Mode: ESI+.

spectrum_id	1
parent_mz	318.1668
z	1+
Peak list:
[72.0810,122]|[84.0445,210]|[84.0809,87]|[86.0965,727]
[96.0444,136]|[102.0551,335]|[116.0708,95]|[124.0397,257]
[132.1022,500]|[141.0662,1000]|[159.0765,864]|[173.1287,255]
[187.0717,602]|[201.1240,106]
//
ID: Tentatively Gly-Glu-Leu, CC(C)CC(NC(=O)C(CCC(=O)O)NC(=O)CN)C(=O)O or a related isomer (C13H23N3O6, [M+H]+). Class: Carboxylic acids and derivatives. Confidence 0.51. RT = 0.9 min.
Peak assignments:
201.1240 C9H17N2O3+ (C4H7NO3 lost)
187.0717 C7H11N2O4+ (C6H13NO2 lost)
173.1287 C8H17N2O2+ (C5H7NO4 lost)
159.0765 C6H11N2O3+ (C7H13NO3 lost)
141.0662 C6H9N2O2+ (C7H15NO4 lost)
132.1022 C6H14NO2+ (C7H10N2O4 lost)
124.0397 C6H6NO2+ (C7H18N2O4 lost)
116.0708 C5H10NO2+
102.0551 C4H8NO2+
96.0444 C5H6NO+
86.0965 C5H12N+
84.0809 C5H10N+
84.0445 C4H6NO+
72.0810 C4H10N+
Chance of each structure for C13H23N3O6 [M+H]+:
Gly-Glu-Leu, CC(C)CC(NC(=O)C(CCC(=O)O)NC(=O)CN)C(=O)O: 0.33
Gly-Glu-Ile, CCC(C)C(NC(=O)C(CCC(=O)O)NC(=O)CN)C(=O)O: 0.09
not listed: 0.58

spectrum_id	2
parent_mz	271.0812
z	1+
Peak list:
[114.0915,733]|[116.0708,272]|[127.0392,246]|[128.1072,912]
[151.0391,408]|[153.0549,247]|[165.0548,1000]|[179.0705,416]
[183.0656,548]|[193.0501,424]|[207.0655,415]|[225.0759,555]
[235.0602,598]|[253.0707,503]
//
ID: Ion C12H15O7+, likely [M+H]+ of C12H14O7; structure open. Confidence 0.82. RT = 0.9 min.
Peak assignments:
253.0707 C12H13O6+ (H2O lost)
235.0602 C12H11O5+ (2 H2O lost)
225.0759 C11H13O5+ (CH2O2 lost)
207.0655 C11H11O4+ (CH2O2 + H2O lost)
193.0501 C10H9O4+ (C2H6O3 lost)
183.0656 C9H11O4+ (C3H4O3 lost)
179.0705 C10H11O3+ (C2H4O4 lost)
165.0548 C9H9O3+ (C3H6O4 lost)
153.0549 C8H9O3+ (C4H6O4 lost)
151.0391 C8H7O3+ (C4H8O4 lost)
127.0392 C6H7O3+ (C6H8O4 lost)

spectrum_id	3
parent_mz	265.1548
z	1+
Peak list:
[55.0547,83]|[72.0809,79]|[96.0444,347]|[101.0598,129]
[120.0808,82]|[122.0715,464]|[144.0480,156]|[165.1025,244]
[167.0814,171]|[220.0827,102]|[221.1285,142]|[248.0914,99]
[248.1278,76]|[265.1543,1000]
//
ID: Tentative composition C14H21N2O3+. This scan alone may not settle the call. Confidence 0.79. RT = 0.9 min.
Peak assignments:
265.1543 C14H21N2O3+ precursor
248.1278 C14H18NO3+ (NH3 lost)
221.1285 C12H17N2O2+ (C2H4O lost)
167.0814 C8H11N2O2+ (C6H10O lost)
165.1025 C9H13N2O+ (C5H8O2 lost)
120.0808 C8H10N+ (C6H11NO3 lost)
101.0598 C5H9O2+ (C9H12N2O lost)
96.0444 C5H6NO+ (C9H15NO2 lost)
72.0809 C4H10N+ (C10H11NO3 lost)
55.0547 C4H7+

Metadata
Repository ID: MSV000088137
